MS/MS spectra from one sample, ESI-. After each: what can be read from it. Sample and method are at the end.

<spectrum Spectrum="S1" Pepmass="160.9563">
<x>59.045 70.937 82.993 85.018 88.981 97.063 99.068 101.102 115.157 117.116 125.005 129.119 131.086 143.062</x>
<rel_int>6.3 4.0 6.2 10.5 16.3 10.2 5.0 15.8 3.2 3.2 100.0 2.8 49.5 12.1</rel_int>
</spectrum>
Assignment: Ion formula probably C6H3Cl2O-. A better scan would help confirm this. Much of the strong signal is not assigned to this ion. It comes off at 2499 s. CE 35.

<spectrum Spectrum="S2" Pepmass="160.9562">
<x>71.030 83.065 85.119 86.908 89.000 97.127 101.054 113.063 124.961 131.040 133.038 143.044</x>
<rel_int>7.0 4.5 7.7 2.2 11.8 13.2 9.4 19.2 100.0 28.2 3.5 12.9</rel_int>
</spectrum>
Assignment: Ion formula C6H3Cl2O-; adduct and structure open. A better scan would help confirm this. Much of the strong signal is not assigned to this ion. It comes off at 2512 s. CE 35.

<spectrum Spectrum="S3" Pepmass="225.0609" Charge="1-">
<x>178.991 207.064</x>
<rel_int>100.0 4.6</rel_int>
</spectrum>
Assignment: Ion formula probably C7H13O8-. Much of the strong signal is not assigned to this ion. It comes off at 2534 s. CE 35.

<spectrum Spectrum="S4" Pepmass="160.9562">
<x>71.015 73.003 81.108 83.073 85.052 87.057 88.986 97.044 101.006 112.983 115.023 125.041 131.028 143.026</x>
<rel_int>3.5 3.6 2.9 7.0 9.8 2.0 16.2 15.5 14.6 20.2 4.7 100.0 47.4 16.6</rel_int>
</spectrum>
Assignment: Ion formula C6H3Cl2O-; adduct and structure open. A better scan would help confirm this. Much of the strong signal is not assigned to this ion. It comes off at 2520 s. CE 35.

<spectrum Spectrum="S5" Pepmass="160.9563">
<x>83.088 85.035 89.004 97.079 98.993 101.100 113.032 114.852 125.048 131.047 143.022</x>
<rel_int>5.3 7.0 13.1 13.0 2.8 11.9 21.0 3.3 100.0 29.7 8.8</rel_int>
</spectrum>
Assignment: Ion formula C6H3Cl2O-; adduct and structure open. A better scan would help confirm this. Much of the strong signal is not assigned to this ion. It comes off at 2522 s. CE 35.

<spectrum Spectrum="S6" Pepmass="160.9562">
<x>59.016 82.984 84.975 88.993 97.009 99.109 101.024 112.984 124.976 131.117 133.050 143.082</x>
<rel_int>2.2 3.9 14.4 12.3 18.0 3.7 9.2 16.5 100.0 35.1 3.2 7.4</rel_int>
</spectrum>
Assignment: Ion formula probably C6H3Cl2O-. A better scan would help confirm this. Much of the strong signal is not assigned to this ion. It comes off at 2561 s. CE 35.

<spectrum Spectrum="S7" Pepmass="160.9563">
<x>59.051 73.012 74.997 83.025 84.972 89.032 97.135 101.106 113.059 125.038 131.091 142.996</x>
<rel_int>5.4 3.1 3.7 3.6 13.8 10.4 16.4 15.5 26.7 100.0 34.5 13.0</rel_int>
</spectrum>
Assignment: Ion formula probably C6H3Cl2O-. May be an in-source fragment. Much of the strong signal is not assigned to this ion. It comes off at 2533 s. CE 35.

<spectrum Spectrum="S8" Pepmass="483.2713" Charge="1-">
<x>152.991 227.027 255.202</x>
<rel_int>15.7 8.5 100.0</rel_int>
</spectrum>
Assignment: Ion formula probably C22H44O9P-. A better scan would help confirm this. Much of the strong signal is not assigned to this ion. It comes off at 2497 s. CE 35.

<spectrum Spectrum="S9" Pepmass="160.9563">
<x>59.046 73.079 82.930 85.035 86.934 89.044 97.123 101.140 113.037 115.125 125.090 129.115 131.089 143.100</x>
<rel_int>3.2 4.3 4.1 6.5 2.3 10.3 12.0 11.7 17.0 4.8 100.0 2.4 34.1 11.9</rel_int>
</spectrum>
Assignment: Ion formula C6H3Cl2O-; adduct and structure open. A better scan would help confirm this. Much of the strong signal is not assigned to this ion. It comes off at 2528 s. CE 35.

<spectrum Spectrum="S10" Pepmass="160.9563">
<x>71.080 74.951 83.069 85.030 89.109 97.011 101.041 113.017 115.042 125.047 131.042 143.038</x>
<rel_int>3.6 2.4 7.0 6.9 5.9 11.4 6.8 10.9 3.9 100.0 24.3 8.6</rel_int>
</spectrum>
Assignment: Ion formula probably C6H3Cl2O-. A better scan would help confirm this. Much of the strong signal is not assigned to this ion. It comes off at 2563 s. CE 35.

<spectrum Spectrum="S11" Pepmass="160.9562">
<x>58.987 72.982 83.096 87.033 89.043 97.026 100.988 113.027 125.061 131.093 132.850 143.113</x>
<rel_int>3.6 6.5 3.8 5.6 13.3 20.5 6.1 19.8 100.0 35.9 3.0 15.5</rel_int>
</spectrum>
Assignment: Ion formula probably C6H3Cl2O-. A better scan would help confirm this. Much of the strong signal is not assigned to this ion. It comes off at 2557 s. CE 35.

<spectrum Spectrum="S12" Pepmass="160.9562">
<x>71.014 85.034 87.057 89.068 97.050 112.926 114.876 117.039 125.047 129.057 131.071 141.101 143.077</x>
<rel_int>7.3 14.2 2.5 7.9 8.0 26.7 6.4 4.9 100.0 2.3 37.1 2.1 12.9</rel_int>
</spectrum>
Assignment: Ion formula probably C6H3Cl2O-. A better scan would help confirm this. Much of the strong signal is not assigned to this ion. It comes off at 2570 s. CE 35.

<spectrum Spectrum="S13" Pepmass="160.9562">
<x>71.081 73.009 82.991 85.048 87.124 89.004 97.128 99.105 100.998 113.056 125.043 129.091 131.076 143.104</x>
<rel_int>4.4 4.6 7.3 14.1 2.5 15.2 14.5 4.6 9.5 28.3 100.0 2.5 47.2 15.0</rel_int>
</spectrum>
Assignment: Ion formula C6H3Cl2O-; adduct and structure open. A better scan would help confirm this. Much of the strong signal is not assigned to this ion. It comes off at 2510 s. CE 35.

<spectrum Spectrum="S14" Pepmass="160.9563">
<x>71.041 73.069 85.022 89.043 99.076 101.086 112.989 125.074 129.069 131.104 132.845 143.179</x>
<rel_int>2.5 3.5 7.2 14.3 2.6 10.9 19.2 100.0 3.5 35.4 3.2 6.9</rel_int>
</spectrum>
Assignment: Ion formula C6H3Cl2O-; adduct and structure open. A better scan would help confirm this. Much of the strong signal is not assigned to this ion. It comes off at 2515 s. CE 35.

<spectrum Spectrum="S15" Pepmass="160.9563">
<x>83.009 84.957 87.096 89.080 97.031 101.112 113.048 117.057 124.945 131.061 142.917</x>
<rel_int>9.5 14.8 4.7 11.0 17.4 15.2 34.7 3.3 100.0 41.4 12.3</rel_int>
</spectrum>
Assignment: Ion formula C6H3Cl2O-; adduct and structure open. A better scan would help confirm this. Much of the strong signal is not assigned to this ion. It comes off at 2526 s. CE 35.

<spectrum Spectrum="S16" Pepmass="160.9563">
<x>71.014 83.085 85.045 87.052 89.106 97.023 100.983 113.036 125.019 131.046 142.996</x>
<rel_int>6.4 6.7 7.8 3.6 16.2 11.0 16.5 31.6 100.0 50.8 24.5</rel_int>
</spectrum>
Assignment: Ion formula C6H3Cl2O-; adduct and structure open. A better scan would help confirm this. Much of the strong signal is not assigned to this ion. It comes off at 2517 s. CE 35.

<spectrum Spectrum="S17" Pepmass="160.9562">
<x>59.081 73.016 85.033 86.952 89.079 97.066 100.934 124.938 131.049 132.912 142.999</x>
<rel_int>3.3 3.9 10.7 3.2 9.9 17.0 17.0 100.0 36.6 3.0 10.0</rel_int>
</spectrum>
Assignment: Ion formula probably C6H3Cl2O-. A better scan would help confirm this. It comes off at 2568 s. CE 35.

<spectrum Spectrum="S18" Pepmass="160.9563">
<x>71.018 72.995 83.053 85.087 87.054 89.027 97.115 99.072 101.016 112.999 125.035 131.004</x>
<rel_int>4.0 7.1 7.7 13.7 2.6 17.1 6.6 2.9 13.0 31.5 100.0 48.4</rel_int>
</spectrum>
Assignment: Ion formula probably C6H3Cl2O-. May be an in-source fragment. Much of the strong signal is not assigned to this ion. It comes off at 2508 s. CE 35.

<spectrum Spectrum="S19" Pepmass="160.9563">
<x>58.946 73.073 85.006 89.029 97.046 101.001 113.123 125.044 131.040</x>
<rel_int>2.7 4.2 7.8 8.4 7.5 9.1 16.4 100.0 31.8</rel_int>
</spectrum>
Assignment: Ion formula probably C6H3Cl2O-. A better scan would help confirm this. Much of the strong signal is not assigned to this ion. It comes off at 2501 s. CE 35.

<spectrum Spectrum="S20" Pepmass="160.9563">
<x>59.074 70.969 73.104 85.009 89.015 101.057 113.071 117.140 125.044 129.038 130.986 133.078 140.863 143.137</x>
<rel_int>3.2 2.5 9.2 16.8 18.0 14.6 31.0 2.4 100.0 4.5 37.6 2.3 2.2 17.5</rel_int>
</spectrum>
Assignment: Ion formula probably C6H3Cl2O-. May be an in-source fragment. Much of the strong signal is not assigned to this ion. It comes off at 2535 s. CE 35.

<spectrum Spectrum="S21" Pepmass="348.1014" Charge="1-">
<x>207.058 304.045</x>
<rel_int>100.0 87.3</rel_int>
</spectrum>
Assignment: [M-H]- of C16H19N3O4S; a weak lead is Ampicillin, CC1(C)SC2C(NC(=O)C(N)c3ccccc3)C(=O)N2C1C(=O)O or something close to it. A better scan would help confirm this. It comes off at 2542 s. CE 35.
Ranked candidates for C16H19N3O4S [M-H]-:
Ampicillin, CC1(C)SC2C(NC(=O)C(N)c3ccccc3)C(=O)N2C1C(=O)O 0.56
CC1(C)SC2CN(NC(=O)Cc3ccccc3)C(=O)N2C1C(=O)O 0.03
CC1(C(=O)O)CSC2C(NC(=O)C(N)c3ccccc3)C(=O)N2C1 0.03
other 0.38

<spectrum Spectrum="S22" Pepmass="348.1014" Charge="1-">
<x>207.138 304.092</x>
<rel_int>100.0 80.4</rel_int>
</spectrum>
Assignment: Ion formula probably C16H18N3O4S-. A better scan would help confirm this. It comes off at 2540 s. CE 35.

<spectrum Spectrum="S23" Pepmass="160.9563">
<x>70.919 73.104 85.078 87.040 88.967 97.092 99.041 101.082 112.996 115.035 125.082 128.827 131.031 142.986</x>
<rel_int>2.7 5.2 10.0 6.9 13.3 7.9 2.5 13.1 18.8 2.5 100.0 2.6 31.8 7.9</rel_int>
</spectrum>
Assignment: Ion formula probably C6H3Cl2O-. A better scan would help confirm this. Much of the strong signal is not assigned to this ion. It comes off at 2503 s. CE 35.

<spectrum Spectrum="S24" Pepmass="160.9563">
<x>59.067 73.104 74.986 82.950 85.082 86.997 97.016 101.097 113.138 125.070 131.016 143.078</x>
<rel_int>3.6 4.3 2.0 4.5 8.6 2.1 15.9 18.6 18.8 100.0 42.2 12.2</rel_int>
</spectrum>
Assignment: Ion formula probably C6H3Cl2O-. May be an in-source fragment. Much of the strong signal is not assigned to this ion. It comes off at 2536 s. CE 35.

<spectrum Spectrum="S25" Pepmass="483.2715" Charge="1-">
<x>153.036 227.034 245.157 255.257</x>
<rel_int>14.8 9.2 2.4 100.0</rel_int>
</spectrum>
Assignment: Ion formula probably C22H44O9P-. A better scan would help confirm this. Much of the strong signal is not assigned to this ion. It comes off at 2496 s. CE 35.

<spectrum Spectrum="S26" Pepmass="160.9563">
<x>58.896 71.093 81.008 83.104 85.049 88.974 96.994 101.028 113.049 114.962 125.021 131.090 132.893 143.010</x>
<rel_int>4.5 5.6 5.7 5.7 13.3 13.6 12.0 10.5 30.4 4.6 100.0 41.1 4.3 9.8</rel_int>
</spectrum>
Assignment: Ion formula C6H3Cl2O-; adduct and structure open. A better scan would help confirm this. Much of the strong signal is not assigned to this ion. It comes off at 2531 s. CE 35.

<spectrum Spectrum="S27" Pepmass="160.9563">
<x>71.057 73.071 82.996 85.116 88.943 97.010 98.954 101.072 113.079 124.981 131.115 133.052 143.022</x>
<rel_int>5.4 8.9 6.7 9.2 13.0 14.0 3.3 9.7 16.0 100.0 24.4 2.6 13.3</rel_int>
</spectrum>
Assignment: Ion formula probably C6H3Cl2O-. A better scan would help confirm this. It comes off at 2566 s. CE 35.
Ranked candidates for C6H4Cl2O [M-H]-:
2,5-Dichlorophenol, Oc1cc(Cl)ccc1Cl 0.21
3,4-Dichlorophenol, Oc1ccc(Cl)c(Cl)c1 0.07
2,4-Dichlorophenol, Oc1ccc(Cl)cc1Cl 0.03
other 0.69

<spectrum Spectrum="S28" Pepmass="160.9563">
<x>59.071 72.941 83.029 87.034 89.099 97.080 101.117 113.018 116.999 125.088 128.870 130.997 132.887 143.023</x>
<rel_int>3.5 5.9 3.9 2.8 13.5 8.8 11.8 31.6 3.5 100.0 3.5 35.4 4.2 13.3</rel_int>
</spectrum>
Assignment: Ion formula C6H3Cl2O-; adduct and structure open. A better scan would help confirm this. Much of the strong signal is not assigned to this ion. It comes off at 2519 s. CE 35.

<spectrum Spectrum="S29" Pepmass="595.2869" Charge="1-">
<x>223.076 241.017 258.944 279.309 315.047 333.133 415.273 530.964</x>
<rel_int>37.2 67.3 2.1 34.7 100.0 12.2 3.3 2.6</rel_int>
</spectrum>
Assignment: A weak lead: LPI 18:2, C27H49O12P, [M-H]-. It comes off at 2559 s. CE 35.
Peak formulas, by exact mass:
333.133 C11H26O9P-

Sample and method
Listed for the study as a whole: Jatropha curcas, blank sample
Mass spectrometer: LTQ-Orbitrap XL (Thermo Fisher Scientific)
Run details: isolate: KDRI2022_SE15_JC0003; organism: Jatropha curcas; tissue: fruit; dev stage: stage 3
Study: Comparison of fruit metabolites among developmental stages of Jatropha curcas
